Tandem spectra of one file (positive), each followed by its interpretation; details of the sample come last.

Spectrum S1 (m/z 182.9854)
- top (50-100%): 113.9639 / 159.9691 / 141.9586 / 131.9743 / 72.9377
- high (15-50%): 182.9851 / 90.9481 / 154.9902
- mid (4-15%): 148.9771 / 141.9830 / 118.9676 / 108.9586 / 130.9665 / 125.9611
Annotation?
Reads as inorganic or metal-containing ion. Elutes at 15.6 min.

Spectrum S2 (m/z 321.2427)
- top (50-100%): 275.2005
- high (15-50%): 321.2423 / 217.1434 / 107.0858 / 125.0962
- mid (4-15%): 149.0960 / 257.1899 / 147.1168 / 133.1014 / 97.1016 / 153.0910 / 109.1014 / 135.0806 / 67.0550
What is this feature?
A weak lead: FA 18:4;O ethyl ester, C20H32O3, [M+H]+. Elutes at 15.3 min.
Annotated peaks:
321.2423 C20H33O3+ (precursor)
275.2005 C18H27O2+ (C2H6O lost)
257.1899 C18H25O+ (C2H8O2 lost)
153.0910 C9H13O2+
149.0960 C10H13O+
147.1168 C11H15+
135.0806 C9H11O+
133.1014 C10H13+
125.0962 C8H13O+
109.1014 C8H13+
107.0858 C8H11+
97.1016 C7H13+
67.0550 C5H7+

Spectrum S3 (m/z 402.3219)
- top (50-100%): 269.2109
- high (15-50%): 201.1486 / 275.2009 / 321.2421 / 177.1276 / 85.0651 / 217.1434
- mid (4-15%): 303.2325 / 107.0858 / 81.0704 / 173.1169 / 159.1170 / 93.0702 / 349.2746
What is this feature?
C22H44NO5+; most likely C22H40O5 as [M+NH4]+. No structure assigned. Elutes at 15.1 min.
Annotated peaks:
349.2746 C22H37O3+ (2 H2O + NH3 lost)
321.2421 C20H33O3+ (C2H11NO2 lost)
303.2325 C20H31O2+ (C2H13NO3 lost)
269.2109 C16H29O3+
217.1434 C11H21O4+
201.1486 C11H21O3+
177.1276 C12H17O+
173.1169 C9H17O3+
159.1170 C12H15+
107.0858 C8H11+
93.0702 C7H9+
85.0651 C5H9O+
81.0704 C6H9+

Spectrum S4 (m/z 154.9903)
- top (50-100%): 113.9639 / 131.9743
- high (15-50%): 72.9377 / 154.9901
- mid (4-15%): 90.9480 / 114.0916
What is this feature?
Reads as inorganic or metal-containing ion. Elutes at 15.7 min.

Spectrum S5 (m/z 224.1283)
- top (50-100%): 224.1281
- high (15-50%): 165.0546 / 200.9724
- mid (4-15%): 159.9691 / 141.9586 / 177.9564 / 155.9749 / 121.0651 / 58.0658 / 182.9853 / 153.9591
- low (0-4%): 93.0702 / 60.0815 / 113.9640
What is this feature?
Best ion formula, uncertain: C12H18NO3+. Elutes at 14.8 min.

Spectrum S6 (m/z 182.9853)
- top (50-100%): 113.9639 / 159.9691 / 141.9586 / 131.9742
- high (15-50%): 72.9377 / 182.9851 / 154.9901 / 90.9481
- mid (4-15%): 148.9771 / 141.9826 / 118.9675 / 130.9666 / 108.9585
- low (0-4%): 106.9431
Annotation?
Reads as inorganic or metal-containing ion. Elutes at 16.3 min.

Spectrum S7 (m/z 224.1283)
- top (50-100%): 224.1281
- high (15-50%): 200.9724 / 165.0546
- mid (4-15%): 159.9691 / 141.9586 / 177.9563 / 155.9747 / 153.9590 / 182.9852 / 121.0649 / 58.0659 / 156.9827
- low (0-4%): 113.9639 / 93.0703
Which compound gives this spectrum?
Best ion formula, uncertain: C12H18NO3+. Elutes at 15.4 min.

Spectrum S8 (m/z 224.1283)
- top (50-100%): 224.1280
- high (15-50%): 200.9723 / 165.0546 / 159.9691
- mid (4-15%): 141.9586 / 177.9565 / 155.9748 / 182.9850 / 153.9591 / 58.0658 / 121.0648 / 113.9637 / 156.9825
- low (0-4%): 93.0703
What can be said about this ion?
Best ion formula, uncertain: C12H18NO3+. Elutes at 16.4 min.

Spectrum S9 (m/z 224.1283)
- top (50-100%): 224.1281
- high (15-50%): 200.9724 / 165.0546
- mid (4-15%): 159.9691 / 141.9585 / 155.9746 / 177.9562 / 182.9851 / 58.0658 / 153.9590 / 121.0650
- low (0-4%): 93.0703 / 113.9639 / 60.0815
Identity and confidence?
Best ion formula, uncertain: C12H18NO3+. Elutes at 15.8 min.

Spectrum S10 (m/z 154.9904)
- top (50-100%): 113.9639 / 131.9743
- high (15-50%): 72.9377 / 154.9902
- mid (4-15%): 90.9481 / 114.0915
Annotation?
Reads as inorganic or metal-containing ion. Elutes at 14.9 min.

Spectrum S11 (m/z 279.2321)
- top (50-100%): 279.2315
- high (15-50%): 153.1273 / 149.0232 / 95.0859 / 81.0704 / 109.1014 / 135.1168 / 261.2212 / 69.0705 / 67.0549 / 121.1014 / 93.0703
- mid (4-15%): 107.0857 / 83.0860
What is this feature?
Ion formula C18H31O2+; adduct and structure open. Elutes at 15.4 min.
Annotated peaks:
279.2315 C18H31O2+ (precursor)
261.2212 C18H29O+ (H2O lost)
153.1273 C10H17O+
135.1168 C10H15+
121.1014 C9H13+
109.1014 C8H13+
107.0857 C8H11+
95.0859 C7H11+
93.0703 C7H9+
83.0860 C6H11+
81.0704 C6H9+
69.0705 C5H9+
67.0549 C5H7+

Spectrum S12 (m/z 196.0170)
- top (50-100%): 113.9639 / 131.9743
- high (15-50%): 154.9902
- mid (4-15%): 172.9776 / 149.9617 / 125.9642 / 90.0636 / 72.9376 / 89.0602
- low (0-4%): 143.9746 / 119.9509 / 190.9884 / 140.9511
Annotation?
Reads as inorganic or metal-containing ion. Elutes at 15.0 min.

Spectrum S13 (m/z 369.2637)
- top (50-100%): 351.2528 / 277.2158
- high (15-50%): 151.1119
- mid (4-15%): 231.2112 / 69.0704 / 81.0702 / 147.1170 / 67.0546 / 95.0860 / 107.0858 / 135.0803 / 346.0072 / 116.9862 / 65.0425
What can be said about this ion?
A weak lead: MG 18:3;O, C21H36O5, [M+H]+. Elutes at 15.0 min.
Annotated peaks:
351.2528 C21H35O4+ (H2O lost)
277.2158 C18H29O2+ (C3H8O3 lost)
231.2112 C17H27+
151.1119 C10H15O+
147.1170 C11H15+
135.0803 C9H11O+
107.0858 C8H11+
95.0860 C7H11+
81.0702 C6H9+
69.0704 C5H9+
67.0546 C5H7+

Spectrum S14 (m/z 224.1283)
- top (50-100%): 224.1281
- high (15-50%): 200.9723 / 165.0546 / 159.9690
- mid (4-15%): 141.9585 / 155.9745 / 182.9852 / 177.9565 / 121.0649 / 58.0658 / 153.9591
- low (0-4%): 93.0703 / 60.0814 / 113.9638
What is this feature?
Best ion formula, uncertain: C12H18NO3+. Elutes at 16.0 min.

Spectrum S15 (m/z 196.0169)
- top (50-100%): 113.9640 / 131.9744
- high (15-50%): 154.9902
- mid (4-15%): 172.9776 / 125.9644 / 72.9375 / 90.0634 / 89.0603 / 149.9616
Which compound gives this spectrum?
Reads as inorganic or metal-containing ion. Elutes at 14.8 min.

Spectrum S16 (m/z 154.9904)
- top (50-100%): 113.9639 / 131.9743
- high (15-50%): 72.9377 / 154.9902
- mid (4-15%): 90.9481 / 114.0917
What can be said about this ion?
Reads as inorganic or metal-containing ion. Elutes at 16.0 min.

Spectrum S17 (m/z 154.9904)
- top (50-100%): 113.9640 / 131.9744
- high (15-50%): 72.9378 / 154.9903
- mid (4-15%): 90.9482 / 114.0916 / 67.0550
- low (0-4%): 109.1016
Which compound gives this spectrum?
Reads as inorganic or metal-containing ion. Elutes at 15.3 min.

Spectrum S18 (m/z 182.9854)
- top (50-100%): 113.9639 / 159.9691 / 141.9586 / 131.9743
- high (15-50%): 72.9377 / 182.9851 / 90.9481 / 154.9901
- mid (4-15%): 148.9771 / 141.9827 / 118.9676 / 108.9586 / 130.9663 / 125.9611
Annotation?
Reads as inorganic or metal-containing ion. Elutes at 15.0 min.

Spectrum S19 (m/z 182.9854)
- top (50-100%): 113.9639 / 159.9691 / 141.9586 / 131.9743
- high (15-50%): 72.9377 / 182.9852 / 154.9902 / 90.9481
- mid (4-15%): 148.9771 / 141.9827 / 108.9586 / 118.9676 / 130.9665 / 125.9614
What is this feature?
Reads as inorganic or metal-containing ion. Elutes at 15.9 min.

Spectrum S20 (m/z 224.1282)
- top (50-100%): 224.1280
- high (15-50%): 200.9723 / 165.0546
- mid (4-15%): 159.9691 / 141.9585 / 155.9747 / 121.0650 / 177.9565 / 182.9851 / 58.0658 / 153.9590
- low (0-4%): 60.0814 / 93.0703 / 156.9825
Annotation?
Best ion formula, uncertain: C12H18NO3+. Elutes at 15.2 min.

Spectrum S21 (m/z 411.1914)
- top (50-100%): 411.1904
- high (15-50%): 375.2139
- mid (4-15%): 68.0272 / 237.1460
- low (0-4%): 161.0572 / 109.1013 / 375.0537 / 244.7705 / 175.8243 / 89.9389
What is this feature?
Precursor loses HCl to 375.2139. Fragments with one fitting formula: 109.1013 C8H13+. Elutes at 15.0 min.

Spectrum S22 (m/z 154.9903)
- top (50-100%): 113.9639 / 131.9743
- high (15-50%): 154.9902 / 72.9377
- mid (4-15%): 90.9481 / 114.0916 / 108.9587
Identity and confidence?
Reads as inorganic or metal-containing ion. Elutes at 16.2 min.

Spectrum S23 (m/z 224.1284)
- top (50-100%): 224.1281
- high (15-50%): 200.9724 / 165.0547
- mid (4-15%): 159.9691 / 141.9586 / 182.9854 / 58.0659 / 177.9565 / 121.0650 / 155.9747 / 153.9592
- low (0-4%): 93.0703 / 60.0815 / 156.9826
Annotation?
Best ion formula, uncertain: C12H18NO3+. Elutes at 15.5 min.

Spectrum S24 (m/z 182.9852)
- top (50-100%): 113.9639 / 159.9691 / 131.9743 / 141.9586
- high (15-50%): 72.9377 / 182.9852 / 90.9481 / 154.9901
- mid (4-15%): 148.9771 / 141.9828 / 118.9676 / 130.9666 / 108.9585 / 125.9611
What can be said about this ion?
Reads as inorganic or metal-containing ion. Elutes at 15.4 min.

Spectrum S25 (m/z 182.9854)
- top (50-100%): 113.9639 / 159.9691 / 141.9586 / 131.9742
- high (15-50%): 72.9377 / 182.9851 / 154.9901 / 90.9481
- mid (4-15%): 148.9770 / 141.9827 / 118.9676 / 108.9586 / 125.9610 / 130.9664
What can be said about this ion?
Reads as inorganic or metal-containing ion. Elutes at 16.1 min.

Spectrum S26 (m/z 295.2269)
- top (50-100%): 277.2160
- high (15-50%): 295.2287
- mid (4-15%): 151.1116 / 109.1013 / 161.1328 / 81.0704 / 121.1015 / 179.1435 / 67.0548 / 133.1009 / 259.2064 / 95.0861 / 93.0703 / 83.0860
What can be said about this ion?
A weak lead: FA 18:3;O, C18H30O3, [M+H]+. Elutes at 15.9 min.
Annotated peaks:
295.2287 C18H31O3+ (precursor)
277.2160 C18H29O2+ (H2O lost)
259.2064 C18H27O+ (2 H2O lost)
179.1435 C12H19O+
161.1328 C12H17+
151.1116 C10H15O+
133.1009 C10H13+
121.1015 C9H13+
109.1013 C8H13+
95.0861 C7H11+
93.0703 C7H9+
83.0860 C6H11+
81.0704 C6H9+
67.0548 C5H7+

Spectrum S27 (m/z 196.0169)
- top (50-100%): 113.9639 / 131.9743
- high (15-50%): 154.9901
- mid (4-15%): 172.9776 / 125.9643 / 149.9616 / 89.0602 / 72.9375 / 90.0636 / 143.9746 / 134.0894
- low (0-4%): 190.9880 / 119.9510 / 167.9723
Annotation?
Reads as inorganic or metal-containing ion. Elutes at 15.4 min.

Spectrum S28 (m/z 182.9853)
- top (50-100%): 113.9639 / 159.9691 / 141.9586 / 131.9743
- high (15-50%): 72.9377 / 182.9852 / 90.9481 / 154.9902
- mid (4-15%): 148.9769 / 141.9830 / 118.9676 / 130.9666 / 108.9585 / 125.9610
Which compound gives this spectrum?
Reads as inorganic or metal-containing ion. Elutes at 15.2 min.

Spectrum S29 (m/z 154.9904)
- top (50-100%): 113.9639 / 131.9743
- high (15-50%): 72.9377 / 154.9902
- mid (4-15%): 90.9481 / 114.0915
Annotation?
Reads as inorganic or metal-containing ion. Elutes at 15.5 min.

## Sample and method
Organism: Solanum
Mass spectrometer: Q Exactive Plus
Preparation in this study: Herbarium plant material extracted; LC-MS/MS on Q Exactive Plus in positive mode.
Material: herbarium plant specimen
Method: positive mode, Q Exactive Plus
Project: RFA Herbarium Solanum samples 2018
